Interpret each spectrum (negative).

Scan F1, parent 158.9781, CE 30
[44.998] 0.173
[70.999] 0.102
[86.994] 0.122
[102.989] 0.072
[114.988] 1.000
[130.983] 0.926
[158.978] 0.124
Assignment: Likely magnesium adduct ion: MgC3H3O6-. Eluted at 0.6 min.

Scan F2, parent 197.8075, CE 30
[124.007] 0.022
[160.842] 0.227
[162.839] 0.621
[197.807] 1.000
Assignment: Reads as inorganic or metal-containing ion. This scan alone may not settle the call. Eluted at 0.6 min.

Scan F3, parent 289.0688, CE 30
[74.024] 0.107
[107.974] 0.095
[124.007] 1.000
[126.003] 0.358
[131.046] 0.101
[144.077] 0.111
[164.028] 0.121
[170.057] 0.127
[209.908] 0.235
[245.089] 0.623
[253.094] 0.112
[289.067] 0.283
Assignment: No confident formula. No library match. Eluted at 0.6 min.

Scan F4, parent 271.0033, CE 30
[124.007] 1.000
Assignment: Tentative composition C4H12N2NaO6S2-. Another ion of the same compound would help confirm this. Eluted at 0.7 min.
Assigned peaks: 124.007 C2H6NO3S- (loss of C2H6NNaO3S)

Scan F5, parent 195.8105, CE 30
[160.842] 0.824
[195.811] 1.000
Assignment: Reads as inorganic or metal-containing ion. Eluted at 0.7 min.

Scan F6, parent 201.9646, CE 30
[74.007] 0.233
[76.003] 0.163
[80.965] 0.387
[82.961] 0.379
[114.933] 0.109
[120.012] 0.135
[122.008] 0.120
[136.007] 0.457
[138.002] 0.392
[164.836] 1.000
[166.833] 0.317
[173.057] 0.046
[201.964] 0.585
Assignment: Tentative composition C3H5FNO4S2-. The spectrum may be mixed. Eluted at 0.7 min.

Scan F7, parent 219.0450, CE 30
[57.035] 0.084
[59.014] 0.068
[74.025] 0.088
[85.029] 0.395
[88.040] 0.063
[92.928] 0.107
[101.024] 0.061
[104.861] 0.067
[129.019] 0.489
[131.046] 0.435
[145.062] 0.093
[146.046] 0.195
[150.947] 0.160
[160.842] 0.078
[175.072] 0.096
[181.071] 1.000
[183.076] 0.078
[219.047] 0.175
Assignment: No confident formula. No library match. Eluted at 0.7 min.

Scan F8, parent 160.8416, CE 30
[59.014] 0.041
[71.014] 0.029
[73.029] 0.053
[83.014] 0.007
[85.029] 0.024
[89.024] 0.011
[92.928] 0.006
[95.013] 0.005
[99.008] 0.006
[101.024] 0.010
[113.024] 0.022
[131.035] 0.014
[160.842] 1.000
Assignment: No confident formula. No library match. Eluted at 0.7 min.

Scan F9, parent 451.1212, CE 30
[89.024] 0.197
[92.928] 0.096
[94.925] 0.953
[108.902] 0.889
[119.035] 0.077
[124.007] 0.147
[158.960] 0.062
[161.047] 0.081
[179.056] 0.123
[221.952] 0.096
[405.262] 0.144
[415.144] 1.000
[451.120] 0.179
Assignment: Tentative composition C15H28ClO13-. Another ion of the same compound would help confirm this. Some main peaks are unassigned, so the spectrum may be mixed. Eluted at 0.7 min.

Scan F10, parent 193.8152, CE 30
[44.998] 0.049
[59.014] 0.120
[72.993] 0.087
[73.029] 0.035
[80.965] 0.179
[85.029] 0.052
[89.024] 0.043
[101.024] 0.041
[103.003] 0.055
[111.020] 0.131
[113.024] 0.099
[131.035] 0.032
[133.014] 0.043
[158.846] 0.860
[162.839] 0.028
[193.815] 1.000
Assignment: No confident formula. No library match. Eluted at 0.7 min.

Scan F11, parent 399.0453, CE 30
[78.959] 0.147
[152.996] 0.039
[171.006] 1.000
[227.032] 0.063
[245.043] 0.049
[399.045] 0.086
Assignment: [M-H]- of C9H22O13P2; best candidate, uncertain: bis(glycerophospho)glycerol, O=P(O)(OCC(O)CO)OCC(O)COP(=O)(O)OCC(O)CO. Eluted at 0.7 min.
Structure candidates for C9H22O13P2 [M-H]-, most likely first: bis(glycerophospho)glycerol, O=P(O)(OCC(O)CO)OCC(O)COP(=O)(O)OCC(O)CO, p=0.64; O=P(O)(OCC(O)CO)OP(=O)(OCC(O)CO)OCC(O)CO, p=0.03; not listed, p=0.33
Assigned peaks: 399.045 C9H21O13P2- precursor; 245.043 C6H14O8P- (loss of C3H7O5P); 227.032 C6H12O7P- (loss of C3H9O6P); 171.006 C3H8O6P-; 78.959 O3P-

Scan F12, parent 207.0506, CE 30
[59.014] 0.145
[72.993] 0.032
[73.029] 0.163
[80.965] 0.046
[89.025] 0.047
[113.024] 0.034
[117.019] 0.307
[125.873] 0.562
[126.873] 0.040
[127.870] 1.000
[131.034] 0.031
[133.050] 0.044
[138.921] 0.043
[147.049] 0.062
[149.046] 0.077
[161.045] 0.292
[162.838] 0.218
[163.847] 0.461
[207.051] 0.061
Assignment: Tentative composition C7H11O7-. Some main peaks are unassigned, so the spectrum may be mixed. Eluted at 0.7 min.

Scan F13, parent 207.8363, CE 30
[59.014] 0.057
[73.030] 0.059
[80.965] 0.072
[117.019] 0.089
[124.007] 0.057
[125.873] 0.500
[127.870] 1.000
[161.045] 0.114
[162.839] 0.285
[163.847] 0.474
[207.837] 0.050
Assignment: Reads as inorganic or metal-containing ion. Eluted at 0.8 min.

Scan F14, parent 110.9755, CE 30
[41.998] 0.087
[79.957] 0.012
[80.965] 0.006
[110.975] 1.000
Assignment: The ion is CH3O4S-. Eluted at 0.8 min.

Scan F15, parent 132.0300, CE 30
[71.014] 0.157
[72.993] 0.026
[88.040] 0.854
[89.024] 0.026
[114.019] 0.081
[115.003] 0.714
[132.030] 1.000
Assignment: [M-H]- of C4H7NO4: Aspartic acid, NC(CC(=O)O)C(=O)O. Likely class: Carboxylic acids and derivatives. This scan alone may not settle the call. Eluted at 0.8 min.
Structure candidates for C4H7NO4 [M-H]-, most likely first: Aspartic acid, NC(CC(=O)O)C(=O)O, p=0.90; not listed, p=0.10
Assigned peaks: 132.030 C4H6NO4- precursor; 115.003 C4H3O4- (loss of NH3); 114.019 C4H4NO3- (loss of H2O); 88.040 C3H6NO2- (loss of CO2); 71.014 C3H3O2- (loss of CH3NO2)

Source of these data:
Organism: Mus musculus
Mass spectrometer: Thermo Orbitrap Exploris 120
This injection: treatment: sodium fluoride (gavage); dose: 24 mg/kg; strain: C57BL/6J; time: 8 weeks; extract: 80% methanol-water; material: ileal contents
Data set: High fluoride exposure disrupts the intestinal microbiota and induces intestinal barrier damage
